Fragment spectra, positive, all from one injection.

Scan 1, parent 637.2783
(70.064, 7) (C4H8N+), (141.100, 5), (157.095, 19) (C7H13N2O2+)
(166.085, 5) (C9H12NO2+), (169.095, 7) (C8H13N2O2+), (171.074, 4) (C7H11N2O3+)
(185.090, 38) (C8H13N2O3+), (189.084, 12), (217.080, 43)
(218.084, 5), (235.105, 3), (253.116, 28)
(254.119, 4), (256.126, 4), (288.116, 16)
(312.116, 7), (332.158, 6), (350.168, 100)
(351.171, 21), (385.169, 4), (421.203, 12)
(637.279, 6) (C28H41N6O11+ precursor)
What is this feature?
Likely formula C28H40N6O11 ([M+H]+, ion C28H41N6O11+). Likely class: Polypeptides. A better scan would help confirm this. Estimated probability 0.88. Elutes at 178 s.

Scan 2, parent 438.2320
(72.080, 2), (91.052, 1), (119.046, 8)
(129.135, 2), (146.162, 1), (147.041, 100)
(148.044, 11), (155.116, 1), (203.114, 5)
(204.098, 62), (205.101, 8), (218.114, 4)
(221.124, 6), (222.128, 1), (274.186, 3)
(275.171, 16) (C16H23N2O2+), (276.174, 3), (292.197, 33) (C16H26N3O2+)
(293.200, 6), (421.206, 2), (438.231, 7) (C25H32N3O4+ precursor)
What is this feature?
[M+H]+ of C25H31N3O4, probably Dicoumaroyl Spermidine, O=C(C=Cc1ccc(O)cc1)NCCCCNCCCNC(=O)C=Cc1ccc(O)cc1. Likely class: Benzene and substituted derivatives. Estimated probability 0.74. Elutes at 199 s.
Ranked candidates for C25H31N3O4 [M+H]+: Dicoumaroyl Spermidine, O=C(C=Cc1ccc(O)cc1)NCCCCNCCCNC(=O)C=Cc1ccc(O)cc1 0.74; O=C1CC(c2ccc(O)cc2)NCCCN(C(=O)C=Cc2ccc(O)cc2)CCCCN1 0.07; none of these 0.19

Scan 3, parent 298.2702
(67.054, 10) (C5H7+), (79.053, 13) (C6H7+), (81.069, 16) (C6H9+)
(82.064, 10) (C5H8N+), (91.053, 14) (C7H7+), (94.065, 7) (C6H8N+)
(95.084, 24) (C7H11+), (97.098, 5), (100.074, 6) (C5H10NO+)
(105.070, 7) (C8H9+), (107.084, 17) (C8H11+), (109.100, 22) (C8H13+)
(110.094, 6) (C7H12N+), (121.099, 11) (C9H13+), (123.113, 6)
(135.106, 6), (136.111, 6) (C9H14N+), (149.130, 6)
(250.250, 43) (C17H32N+), (262.247, 21), (280.260, 100) (C18H34NO+)
(281.262, 14)
What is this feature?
Tentative composition C18H36NO2+. Another ion of the same compound would help confirm this. Estimated probability 0.90. Elutes at 353 s.

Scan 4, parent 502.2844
(84.044, 15) (C4H6NO+), (86.096, 28) (C5H12N+), (101.070, 20) (C4H9N2O+)
(102.054, 19) (C4H8NO2+), (129.064, 18), (132.101, 26) (C6H14NO2+)
(147.074, 9), (197.128, 36) (C10H17N2O2+), (198.130, 5)
(212.102, 8) (C9H14N3O3+), (215.137, 53) (C10H19N2O3+), (225.122, 5) (C11H17N2O3+)
(240.097, 20) (C10H14N3O4+), (241.085, 5) (C15H13O3+), (242.148, 82) (C11H20N3O3+)
(243.133, 100) (C11H19N2O4+), (244.136, 12), (258.107, 11) (C10H16N3O5+)
(260.159, 24) (C11H22N3O4+), (354.165, 11), (371.191, 11)
(372.177, 7)
What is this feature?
Tentative composition C22H40N5O8+. A better scan would help confirm this. Estimated probability 0.53. Elutes at 171 s.

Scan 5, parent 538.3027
(84.042, 16), (84.079, 8) (C5H10N+), (86.095, 17) (C5H12N+)
(101.069, 7), (129.100, 100), (130.047, 50)
(130.101, 7), (131.050, 5), (136.072, 35)
(141.099, 7), (147.073, 42), (169.095, 12) (C8H13N2O2+)
(171.110, 6), (200.136, 23), (207.110, 12)
(240.130, 7), (260.156, 12), (311.202, 5)
(339.198, 6), (472.763, 7), (481.257, 7) (C23H37N4O7+)
(495.298, 6)
Which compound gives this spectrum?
Tentative composition C24H40N7O7+. Estimated probability 0.64. Elutes at 196 s.

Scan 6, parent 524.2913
(81.068, 2), (88.038, 5) (C3H6NO2+), (95.084, 2)
(97.100, 1), (98.983, 8) (H4O4P+), (106.047, 2)
(121.096, 1), (135.116, 2), (149.132, 1)
(155.007, 13), (173.019, 11) (C3H10O6P+), (248.243, 1)
(260.047, 1), (265.251, 6) (C18H33O+), (266.253, 3)
(306.276, 2), (339.285, 100) (C21H39O3+), (340.288, 26)
(341.290, 2), (352.281, 12) (C21H38NO3+), (353.285, 3)
(419.250, 2)
Identity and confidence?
Probably LPS 18:1, C24H46NO9P, as [M+H]+. A better scan would help confirm this. Estimated probability 0.78. Elutes at 390 s.

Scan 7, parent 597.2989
(95.084, 2), (98.982, 3), (107.085, 2)
(109.030, 2), (109.099, 2), (121.098, 3)
(123.112, 2), (149.130, 2), (155.008, 14) (C3H8O5P+)
(161.131, 3), (173.018, 4), (177.163, 2)
(245.225, 2), (261.031, 5), (263.234, 4) (C18H31O+)
(301.246, 2), (335.073, 5) (C9H20O11P+), (337.269, 100) (C21H37O3+)
(338.275, 20), (339.277, 2)
Identity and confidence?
Tentatively the lipid LPI 18:2 (C27H49O12P, [M+H]+). Estimated probability 0.67. Elutes at 364 s.

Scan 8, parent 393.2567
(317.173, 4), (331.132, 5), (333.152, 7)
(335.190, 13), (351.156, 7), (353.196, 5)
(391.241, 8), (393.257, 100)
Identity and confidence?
Tentative composition C21H38NaO5+. A better scan would help confirm this. Elutes at 395 s.

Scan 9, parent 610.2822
(86.095, 14) (C5H12N+), (136.073, 100) (C6H11NNaO+), (137.076, 11)
(143.114, 12), (165.052, 22), (171.110, 10)
(182.079, 25), (185.090, 9), (216.063, 14)
(227.110, 37), (237.083, 18), (244.137, 22)
(262.066, 27), (279.093, 25), (296.120, 21)
(379.205, 12), (406.185, 9), (407.200, 18)
(563.289, 8), (573.267, 8), (591.282, 24)
(592.283, 8)
Best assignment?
Tentatively CC(C)C(NC(=O)C1CCCN1)C(=O)NC(CCC(=O)O)C(=O)N1CCCC1C(=O)NC(Cc1ccccc1)C(=O)O or a related isomer (C29H41N5O8, [M+Na]+). Likely class: Polypeptides. Another ion of the same compound would help confirm this. Estimated probability 0.67. Elutes at 194 s.

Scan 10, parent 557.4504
(105.069, 4) (C8H9+), (119.082, 7), (133.098, 8)
(147.115, 5) (C11H15+), (161.128, 4), (175.146, 11) (C13H19+)
(233.151, 5) (C15H21O2+), (261.183, 5) (C17H25O2+), (265.218, 5)
(291.230, 6) (C19H31O2+), (317.242, 6) (C21H33O2+), (331.253, 5)
(373.304, 4) (C25H41O2+), (387.322, 5) (C26H43O2+), (401.334, 5) (C27H45O2+)
(403.280, 6) (C25H39O4+), (475.212, 8), (521.427, 13) (C36H57O2+)
(522.422, 6), (539.443, 16) (C36H59O3+), (540.436, 5)
(557.449, 100) (C36H61O4+ precursor)
Which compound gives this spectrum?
Tentative composition C36H61O4+. Another ion of the same compound would help confirm this. Estimated probability 0.55. Elutes at 395 s.

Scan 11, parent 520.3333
(86.095, 4) (C5H12N+), (104.105, 19) (C5H14NO+), (105.108, 1)
(124.998, 7) (C2H6O4P+), (184.071, 100) (C5H15NO4P+), (185.073, 6)
(186.073, 1), (258.106, 3), (337.270, 4)
(502.325, 4), (520.333, 21) (C26H51NO7P+ precursor)
Annotation?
Tentatively the lipid LPC 18:2 (C26H50NO7P, [M+H]+). Estimated probability 0.67. Elutes at 377 s.

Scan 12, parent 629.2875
(86.095, 9) (C5H12N+), (87.054, 26) (C3H7N2O+), (136.074, 60) (C8H10NO+)
(143.115, 100), (171.110, 61), (172.113, 8)
(182.078, 8), (228.131, 10), (233.090, 21) (C12H13N2O3+)
(240.132, 13) (C11H18N3O3+), (250.116, 78), (251.119, 11)
(261.084, 9), (261.157, 14), (278.111, 19)
(285.153, 88), (286.154, 11), (345.140, 25)
(403.193, 9), (420.222, 15), (442.154, 8)
(448.215, 12)
What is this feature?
Likely formula C30H40N6O9 ([M+H]+, ion C30H41N6O9+). Likely class: Polypeptides. A better scan would help confirm this. Estimated probability 0.87. Elutes at 184 s.
Ranked candidates for C30H40N6O9 [M+H]+: CC(C)CC(NC(=O)CN)C(=O)NC(CC(N)=O)C(=O)NC(Cc1ccc(O)cc1)C(=O)NC(Cc1ccc(O)cc1)C(=O)O (in silico) 0.10; none of these 0.90

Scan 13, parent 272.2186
(67.054, 4), (72.088, 3), (81.069, 12) (C6H9+)
(90.053, 100) (C3H8NO2+), (91.054, 3), (95.084, 28) (C7H11+)
(109.099, 14) (C8H13+), (123.113, 5), (154.938, 4)
(183.172, 6) (C12H23O+), (210.968, 4), (270.315, 5)
Annotation?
Tentatively 2-(dodecanoylamino)propanoic acid, CCCCCCCCCCCC(=O)NC(C)C(=O)O or a related isomer (C15H29NO3, [M+H]+). A better scan would help confirm this. Estimated probability 0.65. Elutes at 382 s.
Ranked candidates for C15H29NO3 [M+H]+: 2-(dodecanoylamino)propanoic acid, CCCCCCCCCCCC(=O)NC(C)C(=O)O 0.29; N-Dodecanoyl-N-methylglycine, CCCCCCCCCCCC(=O)N(C)CC(=O)O 0.12; none of these 0.59

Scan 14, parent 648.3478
(105.064, 22), (173.126, 15), (181.058, 11)
(199.068, 13), (201.120, 16), (215.136, 14) (C10H19N2O3+)
(216.095, 100), (217.098, 11), (233.146, 36) (C10H21N2O4+)
(268.089, 13), (285.116, 92), (286.112, 14)
(302.168, 17), (303.126, 79), (304.129, 12)
(370.203, 11), (398.199, 32), (415.251, 15)
(416.208, 13), (499.244, 11) (C21H35N6O8+), (517.254, 18) (C21H37N6O9+)
(648.347, 14) (C27H50N7O11+ precursor)
Best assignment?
Likely formula C27H49N7O11 ([M+H]+, ion C27H50N7O11+). Estimated probability 0.88. Elutes at 192 s.

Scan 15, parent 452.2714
(98.983, 4) (H4O4P+), (121.098, 5), (155.007, 6)
(237.218, 4), (280.261, 18) (C18H34NO+), (311.254, 100) (C19H35O3+)
(312.257, 22), (313.264, 4)
Identity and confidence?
Tentative composition C21H43NO7P+. A better scan would help confirm this. Estimated probability 0.70. Elutes at 363 s.

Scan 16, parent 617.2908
(86.094, 23) (C5H12N+), (101.069, 26), (120.078, 42)
(132.098, 62), (169.130, 100), (173.125, 32)
(197.124, 78) (C5H17N4O4+), (199.067, 24), (216.093, 42)
(217.129, 32) (C8H17N4O3+), (219.130, 97), (245.123, 37) (C9H17N4O4+)
(326.164, 100), (327.165, 33), (328.160, 35)
(346.168, 30) (C13H24N5O6+), (371.184, 28), (423.216, 30)
(457.198, 22), (475.208, 32), (539.996, 36)
(570.281, 28)
What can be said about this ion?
Tentative composition C29H41N6O9+. The call may need more than this one scan. Estimated probability 0.61. Elutes at 210 s.

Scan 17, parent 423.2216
(84.044, 2), (86.096, 2), (91.053, 3)
(101.070, 2), (119.048, 5) (C8H7O+), (132.100, 7) (C6H14NO2+)
(136.074, 100) (C8H10NO+), (137.077, 10), (147.043, 7) (C9H7O2+)
(164.069, 2), (181.060, 1), (181.095, 22) (C9H13N2O2+)
(182.098, 2), (196.142, 1), (197.127, 8) (C10H17N2O2+)
(202.085, 5) (C12H12NO2+), (242.148, 16) (C11H20N3O3+), (243.133, 10) (C11H19N2O4+)
(258.074, 3), (260.159, 2), (275.100, 2)
(292.127, 3)
Which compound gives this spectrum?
Tentative composition C20H31N4O6+. A better scan would help confirm this. Estimated probability 0.73. Elutes at 173 s.
Ranked candidates for C20H30N4O6 [M+H]+: NCCCCN(CCCN)C(=O)C(Cc1ccc(O)cc1)NC(=O)C1OC1C(=O)O 0.10; Tyr-Gln-Leu, CC(C)CC(NC(=O)C(CCC(N)=O)NC(=O)C(N)Cc1ccc(O)cc1)C(=O)O 0.07; Gln-Tyr-Ile, CCC(C)C(NC(=O)C(Cc1ccc(O)cc1)NC(=O)C(N)CCC(N)=O)C(=O)O 0.03; none of these 0.80

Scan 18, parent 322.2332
(122.057, 3), (123.066, 4), (136.073, 5) (C8H10NO+)
(178.119, 3), (179.128, 5), (192.137, 2) (C12H18NO+)
(262.211, 7), (263.215, 2), (290.207, 50) (C18H28NO2+)
(291.212, 6), (292.216, 2), (322.233, 100) (C19H32NO3+ precursor)
Identity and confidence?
Tentative composition C19H32NO3+. A better scan would help confirm this. Estimated probability 0.65. Elutes at 289 s.

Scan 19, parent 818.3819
(120.078, 7) (C8H10N+), (169.131, 24), (197.126, 22)
(209.089, 5), (217.130, 21), (245.126, 24)
(249.106, 24), (326.167, 38), (327.171, 6)
(346.173, 15), (396.174, 9), (423.218, 7)
(457.203, 7), (475.211, 15), (493.222, 97)
(494.226, 28), (495.235, 5), (570.287, 10)
(622.267, 18), (671.330, 9), (809.896, 6)
(818.383, 100) (C38H56N7O13+ precursor)
Best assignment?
Likely formula C38H55N7O13 ([M+H]+, ion C38H56N7O13+). A better scan would help confirm this. Estimated probability 0.75. Elutes at 193 s.
Ranked candidates for C38H55N7O13 [M+H]+: CC(C)C(NC(=O)C1CCCN1)C(=O)NC(CCC(=O)O)C(=O)N1CCCC1C(=O)NC(Cc1ccccc1)C(=O)NC(C(=O)NC(CCC(=O)O)C(=O)O)C(C)O (in silico) 0.14; none of these 0.86

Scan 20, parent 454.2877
(85.101, 2), (95.084, 1), (98.981, 2)
(109.099, 3), (123.115, 2), (142.024, 1)
(155.009, 4), (173.017, 3), (216.060, 2)
(239.233, 3), (240.240, 1), (257.250, 2)
(282.275, 18) (C18H36NO+), (283.279, 4), (313.270, 100) (C19H37O3+)
(314.274, 24), (315.279, 2)
Which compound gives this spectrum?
Likely formula C21H44NO7P ([M+H]+, ion C21H45NO7P+). A better scan would help confirm this. Estimated probability 0.77. Elutes at 387 s.

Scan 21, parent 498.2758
(88.038, 6) (C3H6NO2+), (98.981, 12), (109.099, 5) (C8H13+)
(155.007, 19), (173.021, 8), (184.070, 15) (C5H15NO4P+)
(239.230, 7), (257.241, 3), (275.150, 4)
(280.258, 4), (313.269, 100) (C19H37O3+), (314.274, 25)
(315.273, 8), (326.261, 13), (327.263, 3)
(393.243, 4), (457.225, 6)
Best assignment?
Probably LPS 16:0, C22H44NO9P, as [M+H]+. Estimated probability 0.80. Elutes at 381 s.

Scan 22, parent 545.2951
(120.077, 39), (121.082, 12), (129.099, 35)
(143.114, 35), (159.088, 47), (170.056, 21)
(171.110, 20), (187.083, 14), (188.068, 12)
(199.103, 24) (C4H15N4O5+), (204.128, 30), (217.127, 100) (C8H17N4O3+)
(227.098, 80) (C5H15N4O6+), (245.122, 29) (C9H17N4O4+), (315.137, 19)
(326.163, 49), (338.679, 12), (351.195, 39) (C23H27O3+)
(352.198, 15), (374.163, 12), (450.260, 14) (C23H36N3O6+)
(460.736, 17)
Which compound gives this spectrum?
Tentative composition C28H41N4O7+. Another ion of the same compound would help confirm this. Estimated probability 0.55. Elutes at 222 s.

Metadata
Sample origin: Mus musculus
Instrument: impact
Method: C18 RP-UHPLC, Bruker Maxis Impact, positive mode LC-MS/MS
